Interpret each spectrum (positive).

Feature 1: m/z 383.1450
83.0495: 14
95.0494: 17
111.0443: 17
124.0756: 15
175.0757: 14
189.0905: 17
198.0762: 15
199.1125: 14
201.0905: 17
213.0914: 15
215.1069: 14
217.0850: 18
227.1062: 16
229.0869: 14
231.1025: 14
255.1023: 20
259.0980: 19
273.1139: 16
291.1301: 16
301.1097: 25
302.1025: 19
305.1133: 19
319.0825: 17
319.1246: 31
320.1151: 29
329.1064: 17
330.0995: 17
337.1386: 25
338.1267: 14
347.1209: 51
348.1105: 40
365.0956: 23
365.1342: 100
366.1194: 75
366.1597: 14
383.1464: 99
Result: Ion formula probably C17H23N2O8+. Retention time: 144 s.
Peaks:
83.0495 C5H7O+
95.0494 C6H7O+
111.0443 C6H7O2+
124.0756 C7H10NO+
175.0757 C11H11O2+
189.0905 C12H13O2+
198.0762 C9H12NO4+
199.1125 C14H15O+
201.0905 C13H13O2+
213.0914 C14H13O2+
215.1069 C14H15O2+
227.1062 C15H15O2+
229.0869 C14H13O3+
231.1025 C14H15O3+
255.1023 C16H15O3+
302.1025 C16H16NO5+ loss of CH7NO3
305.1133 C15H17N2O5+ loss of C2H6O3
319.0825 C16H15O7+ loss of CH8N2O
365.1342 C17H21N2O7+ loss of H2O
366.1194 C17H20NO8+ loss of NH3
383.1464 C17H23N2O8+ precursor

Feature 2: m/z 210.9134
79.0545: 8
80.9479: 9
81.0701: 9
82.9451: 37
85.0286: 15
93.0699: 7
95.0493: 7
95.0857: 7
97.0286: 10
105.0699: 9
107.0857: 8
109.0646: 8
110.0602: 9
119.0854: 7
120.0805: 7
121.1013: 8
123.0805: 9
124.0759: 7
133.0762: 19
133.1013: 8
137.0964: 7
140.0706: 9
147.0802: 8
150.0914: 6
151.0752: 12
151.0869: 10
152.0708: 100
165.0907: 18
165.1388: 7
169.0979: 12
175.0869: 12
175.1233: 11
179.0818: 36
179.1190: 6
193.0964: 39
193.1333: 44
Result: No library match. No formula scored well. Retention time: 38 s.

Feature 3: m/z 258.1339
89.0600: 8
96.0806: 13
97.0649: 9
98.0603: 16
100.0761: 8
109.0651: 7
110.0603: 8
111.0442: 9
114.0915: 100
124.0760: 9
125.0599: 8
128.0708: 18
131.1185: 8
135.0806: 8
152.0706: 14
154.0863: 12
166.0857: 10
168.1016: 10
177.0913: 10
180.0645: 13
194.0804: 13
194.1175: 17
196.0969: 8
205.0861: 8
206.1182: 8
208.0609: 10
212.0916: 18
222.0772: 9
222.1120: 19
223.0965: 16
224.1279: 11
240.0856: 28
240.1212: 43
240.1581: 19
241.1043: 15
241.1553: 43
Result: Ion formula probably C12H20NO5+. Retention time: 126 s.
Peaks:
89.0600 C4H9O2+
96.0806 C6H10N+
97.0649 C6H9O+
98.0603 C5H8NO+
100.0761 C5H10NO+
109.0651 C7H9O+
110.0603 C6H8NO+
111.0442 C6H7O2+
114.0915 C6H12NO+
124.0760 C7H10NO+
125.0599 C7H9O2+
128.0708 C6H10NO2+
135.0806 C9H11O+
152.0706 C8H10NO2+
154.0863 C8H12NO2+
166.0857 C9H12NO2+ loss of C3H8O3
168.1016 C9H14NO2+ loss of C3H6O3
177.0913 C11H13O2+ loss of CH7NO3
194.0804 C10H12NO3+ loss of C2H8O2
194.1175 C11H16NO2+ loss of CH2O2 + H2O
196.0969 C10H14NO3+ loss of C2H6O2
205.0861 C12H13O3+ loss of 2 H2O + NH3
212.0916 C10H14NO4+ loss of C2H6O
222.1120 C12H16NO3+ loss of 2 H2O
223.0965 C12H15O4+ loss of H2O + NH3

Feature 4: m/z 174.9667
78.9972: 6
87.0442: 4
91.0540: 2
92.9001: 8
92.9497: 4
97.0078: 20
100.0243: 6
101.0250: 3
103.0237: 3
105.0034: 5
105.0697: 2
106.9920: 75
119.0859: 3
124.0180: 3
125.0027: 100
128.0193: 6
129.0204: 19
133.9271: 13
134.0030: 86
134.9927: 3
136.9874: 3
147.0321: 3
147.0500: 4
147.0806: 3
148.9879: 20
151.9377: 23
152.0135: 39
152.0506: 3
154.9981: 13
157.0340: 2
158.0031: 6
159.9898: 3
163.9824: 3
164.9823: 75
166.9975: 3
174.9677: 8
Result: Probably not a sample metabolite as such: calcium adduct ion, CaC3H2N3O2Na+. Retention time: 33 s.

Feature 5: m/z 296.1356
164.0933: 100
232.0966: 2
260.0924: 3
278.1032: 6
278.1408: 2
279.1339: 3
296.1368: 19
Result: [M+H]+ of C12H17N5O4; a weak lead is n6-ethyladenosine, CCNc1ncnc2c1ncn2C1OC(CO)C(O)C1O or something close to it. Class: Purine nucleosides. Retention time: 146 s.
Peaks:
164.0933 C7H10N5+
296.1368 C12H18N5O4+ precursor
Ranked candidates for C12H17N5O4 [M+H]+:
N6,N6-Dimethyladenosine, CN(C)c1ncnc2c1ncn2C1OC(CO)C(O)C1O: 11%
n6-ethyladenosine, CCNc1ncnc2c1ncn2C1OC(CO)C(O)C1O: 7%
none of these: 82%

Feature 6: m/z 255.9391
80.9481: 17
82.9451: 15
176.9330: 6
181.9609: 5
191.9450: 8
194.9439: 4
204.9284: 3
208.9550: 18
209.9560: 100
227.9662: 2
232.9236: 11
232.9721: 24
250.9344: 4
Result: Reads as inorganic or metal-containing ion. Retention time: 36 s.

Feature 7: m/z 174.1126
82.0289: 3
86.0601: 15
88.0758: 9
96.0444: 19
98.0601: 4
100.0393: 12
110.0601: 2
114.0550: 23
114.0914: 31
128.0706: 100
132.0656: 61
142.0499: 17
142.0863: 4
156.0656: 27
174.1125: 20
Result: Likely formula C8H15NO3 ([M+H]+, ion C8H16NO3+). Retention time: 54 s.
Peaks:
86.0601 C4H8NO+ loss of C4H8O2
88.0758 C4H10NO+ loss of C4H6O2
96.0444 C5H6NO+ loss of C3H10O2
98.0601 C5H8NO+ loss of C3H8O2
100.0393 C4H6NO2+ loss of C4H10O
114.0550 C5H8NO2+ loss of C3H8O
114.0914 C6H12NO+ loss of C2H4O2
128.0706 C6H10NO2+ loss of C2H6O
132.0656 C5H10NO3+ loss of C3H6
174.1125 C8H16NO3+ precursor

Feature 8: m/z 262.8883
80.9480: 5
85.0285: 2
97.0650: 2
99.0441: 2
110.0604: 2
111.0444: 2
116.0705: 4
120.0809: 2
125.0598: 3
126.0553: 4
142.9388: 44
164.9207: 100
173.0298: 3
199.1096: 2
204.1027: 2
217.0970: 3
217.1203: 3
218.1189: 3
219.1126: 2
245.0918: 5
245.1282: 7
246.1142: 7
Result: Reads as inorganic or metal-containing ion. Retention time: 48 s.

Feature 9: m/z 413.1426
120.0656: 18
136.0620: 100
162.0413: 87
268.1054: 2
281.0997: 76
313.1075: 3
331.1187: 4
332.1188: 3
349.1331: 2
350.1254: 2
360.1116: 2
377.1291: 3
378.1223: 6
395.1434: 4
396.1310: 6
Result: Likely N6-Threonylcarbamoyladenosine, CC(O)C(NC(=O)Nc1ncnc2c1ncn2C1OC(CO)C(O)C1O)C(=O)O (C15H20N6O8, [M+H]+). Retention time: 179 s.
Peaks:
120.0656 C4H10NO3+
136.0620 C5H6N5+ protonated adenine
162.0413 C6H4N5O+
281.0997 C10H13N6O4+
Ranked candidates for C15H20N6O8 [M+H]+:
N6-Threonylcarbamoyladenosine, CC(O)C(NC(=O)Nc1ncnc2c1ncn2C1OC(CO)C(O)C1O)C(=O)O: 74%
none of these: 26%

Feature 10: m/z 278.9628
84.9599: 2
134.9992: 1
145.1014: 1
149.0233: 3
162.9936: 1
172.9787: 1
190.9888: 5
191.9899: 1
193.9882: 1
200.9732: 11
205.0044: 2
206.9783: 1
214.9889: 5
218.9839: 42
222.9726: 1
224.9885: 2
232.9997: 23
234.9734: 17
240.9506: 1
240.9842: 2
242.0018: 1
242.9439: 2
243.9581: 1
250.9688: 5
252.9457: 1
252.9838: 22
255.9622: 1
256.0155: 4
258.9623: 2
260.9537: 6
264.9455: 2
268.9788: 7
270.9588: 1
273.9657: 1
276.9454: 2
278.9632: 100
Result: Reads as inorganic or metal-containing ion. Retention time: 35 s.

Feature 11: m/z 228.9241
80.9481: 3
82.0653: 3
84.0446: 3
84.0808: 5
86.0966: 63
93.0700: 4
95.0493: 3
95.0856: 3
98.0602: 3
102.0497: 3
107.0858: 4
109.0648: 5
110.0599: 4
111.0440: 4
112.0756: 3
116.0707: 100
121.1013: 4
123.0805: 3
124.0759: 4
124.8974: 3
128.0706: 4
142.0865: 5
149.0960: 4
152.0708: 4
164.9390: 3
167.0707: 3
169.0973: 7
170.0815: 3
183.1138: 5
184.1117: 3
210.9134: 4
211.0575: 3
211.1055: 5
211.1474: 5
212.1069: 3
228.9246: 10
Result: Reads as inorganic or metal-containing ion. A better scan would help confirm this. Retention time: 39 s.

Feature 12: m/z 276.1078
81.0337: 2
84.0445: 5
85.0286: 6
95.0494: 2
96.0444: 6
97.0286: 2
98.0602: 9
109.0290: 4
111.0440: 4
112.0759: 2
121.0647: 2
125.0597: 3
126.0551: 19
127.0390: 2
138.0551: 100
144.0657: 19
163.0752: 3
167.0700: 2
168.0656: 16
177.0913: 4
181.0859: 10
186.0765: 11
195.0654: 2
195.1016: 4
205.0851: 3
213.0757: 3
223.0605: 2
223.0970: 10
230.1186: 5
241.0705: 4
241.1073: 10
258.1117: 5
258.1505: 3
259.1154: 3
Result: Likely N-Acetylmuramic Acid, CC(=O)NC1C(O)OC(CO)C(O)C1OC(C)C(=O)O (C11H19NO8, [M+H-H2O]+). Class: Organooxygen compounds. Retention time: 68 s.
Peaks:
84.0445 C4H6NO+
85.0286 C4H5O2+
96.0444 C5H6NO+
98.0602 C5H8NO+
126.0551 C6H8NO2+
138.0551 C7H8NO2+
144.0657 C6H10NO3+
168.0656 C8H10NO3+
181.0859 C10H13O3+ loss of CH5NO4
186.0765 C8H12NO4+ loss of C3H6O3
Ranked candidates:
N-Acetylmuramic Acid, CC(=O)NC1C(O)OC(CO)C(O)C1OC(C)C(=O)O as [M+H-H2O]+: 74%
CC(O)=NC1C2OCC(O2)C(O)C1OC(C)C(=O)O as [M+H]+: 13%
none of these: 13%

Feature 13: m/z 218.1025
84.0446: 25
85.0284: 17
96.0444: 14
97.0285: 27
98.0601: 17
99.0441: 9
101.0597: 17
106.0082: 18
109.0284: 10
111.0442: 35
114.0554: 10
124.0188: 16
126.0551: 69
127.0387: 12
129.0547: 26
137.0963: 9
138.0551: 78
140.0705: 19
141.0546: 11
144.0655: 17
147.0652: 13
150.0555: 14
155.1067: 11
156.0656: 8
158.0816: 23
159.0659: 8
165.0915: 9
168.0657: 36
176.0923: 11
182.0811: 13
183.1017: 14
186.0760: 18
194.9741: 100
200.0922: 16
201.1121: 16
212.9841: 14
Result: Composition C9H16NO5+; not identified further. Retention time: 51 s.
Peaks:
84.0446 C4H6NO+
85.0284 C4H5O2+
96.0444 C5H6NO+
97.0285 C5H5O2+
98.0601 C5H8NO+
99.0441 C5H7O2+
101.0597 C5H9O2+
109.0284 C6H5O2+
111.0442 C6H7O2+
114.0554 C5H8NO2+
126.0551 C6H8NO2+ loss of C3H8O3
127.0387 C6H7O3+ loss of C3H9NO2
129.0547 C6H9O3+ loss of C3H7NO2
138.0551 C7H8NO2+ loss of C2H8O3
140.0705 C7H10NO2+ loss of C2H6O3
141.0546 C7H9O3+ loss of C2H7NO2
144.0655 C6H10NO3+ loss of C3H6O2
147.0652 C6H11O4+ loss of C3H5NO
150.0555 C8H8NO2+ loss of CH8O3
156.0656 C7H10NO3+ loss of C2H6O2
158.0816 C7H12NO3+ loss of C2H4O2
159.0659 C7H11O4+ loss of C2H5NO
168.0657 C8H10NO3+ loss of CH6O2
176.0923 C7H14NO4+ loss of C2H2O
182.0811 C9H12NO3+ loss of 2 H2O
186.0760 C8H12NO4+ loss of CH4O
200.0922 C9H14NO4+ loss of H2O

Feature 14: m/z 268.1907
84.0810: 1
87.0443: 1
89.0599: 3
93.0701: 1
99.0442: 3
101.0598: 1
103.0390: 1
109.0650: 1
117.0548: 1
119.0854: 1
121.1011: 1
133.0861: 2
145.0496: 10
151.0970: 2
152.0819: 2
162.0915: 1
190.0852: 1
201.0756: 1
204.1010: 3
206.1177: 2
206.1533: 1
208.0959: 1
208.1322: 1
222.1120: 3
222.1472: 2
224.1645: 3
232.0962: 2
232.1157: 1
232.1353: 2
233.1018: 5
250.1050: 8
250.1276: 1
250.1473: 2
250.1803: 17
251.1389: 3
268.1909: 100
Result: Likely formula C15H25NO3 ([M+H]+, ion C15H26NO3+). Retention time: 167 s.

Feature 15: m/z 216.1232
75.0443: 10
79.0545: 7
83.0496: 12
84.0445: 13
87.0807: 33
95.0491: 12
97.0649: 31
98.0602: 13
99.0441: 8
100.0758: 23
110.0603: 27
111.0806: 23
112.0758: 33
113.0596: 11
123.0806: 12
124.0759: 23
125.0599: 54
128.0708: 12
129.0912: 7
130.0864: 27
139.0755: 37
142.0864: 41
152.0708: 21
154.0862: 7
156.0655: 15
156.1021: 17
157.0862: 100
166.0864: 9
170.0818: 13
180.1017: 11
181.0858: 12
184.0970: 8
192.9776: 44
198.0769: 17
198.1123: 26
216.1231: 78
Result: Likely formula C10H17NO4 ([M+H]+, ion C10H18NO4+). Retention time: 74 s.
Peaks:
75.0443 C3H7O2+
79.0545 C6H7+
83.0496 C5H7O+
84.0445 C4H6NO+
87.0807 C5H11O+
95.0491 C6H7O+
97.0649 C6H9O+
98.0602 C5H8NO+
99.0441 C5H7O2+
100.0758 C5H10NO+
110.0603 C6H8NO+
111.0806 C7H11O+
112.0758 C6H10NO+
113.0596 C6H9O2+
123.0806 C8H11O+ loss of C2H7NO3
124.0759 C7H10NO+ loss of C3H8O3
125.0599 C7H9O2+ loss of C3H9NO2
128.0708 C6H10NO2+ loss of C4H8O2
129.0912 C7H13O2+ loss of C3H5NO2
130.0864 C6H12NO2+ loss of C4H6O2
139.0755 C8H11O2+ loss of C2H7NO2
142.0864 C7H12NO2+ loss of C3H6O2
152.0708 C8H10NO2+ loss of C2H8O2
154.0862 C8H12NO2+ loss of C2H6O2
156.0655 C7H10NO3+ loss of C3H8O
156.1021 C8H14NO2+ loss of C2H4O2
157.0862 C8H13O3+ loss of C2H5NO
166.0864 C9H12NO2+ loss of CH6O2
170.0818 C8H12NO3+ loss of C2H6O
180.1017 C10H14NO2+ loss of 2 H2O
181.0858 C10H13O3+ loss of H2O + NH3
184.0970 C9H14NO3+ loss of CH4O
198.1123 C10H16NO3+ loss of H2O
216.1231 C10H18NO4+ precursor

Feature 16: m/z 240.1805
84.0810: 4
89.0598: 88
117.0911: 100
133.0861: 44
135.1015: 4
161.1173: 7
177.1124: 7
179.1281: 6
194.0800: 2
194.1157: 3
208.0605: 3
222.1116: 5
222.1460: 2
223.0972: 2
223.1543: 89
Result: Tentatively 3,6,9,12-Tetraoxatetradecan-1-ol, CCOCCOCCOCCOCCO (C10H22O5, [M+NH4]+). Class: Organooxygen compounds. Retention time: 215 s.
Peaks:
89.0598 C4H9O2+
117.0911 C6H13O2+
161.1173 C8H17O3+ loss of C2H9NO2
177.1124 C8H17O4+ loss of C2H9NO
179.1281 C8H19O4+ loss of C2H7NO
223.1543 C10H23O5+ loss of NH3
Ranked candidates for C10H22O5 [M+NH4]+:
3,6,9,12-Tetraoxatetradecan-1-ol, CCOCCOCCOCCOCCO: 69%
none of these: 31%

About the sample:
Source given for the study: environmental samples
MS platform: Q Exactive
Study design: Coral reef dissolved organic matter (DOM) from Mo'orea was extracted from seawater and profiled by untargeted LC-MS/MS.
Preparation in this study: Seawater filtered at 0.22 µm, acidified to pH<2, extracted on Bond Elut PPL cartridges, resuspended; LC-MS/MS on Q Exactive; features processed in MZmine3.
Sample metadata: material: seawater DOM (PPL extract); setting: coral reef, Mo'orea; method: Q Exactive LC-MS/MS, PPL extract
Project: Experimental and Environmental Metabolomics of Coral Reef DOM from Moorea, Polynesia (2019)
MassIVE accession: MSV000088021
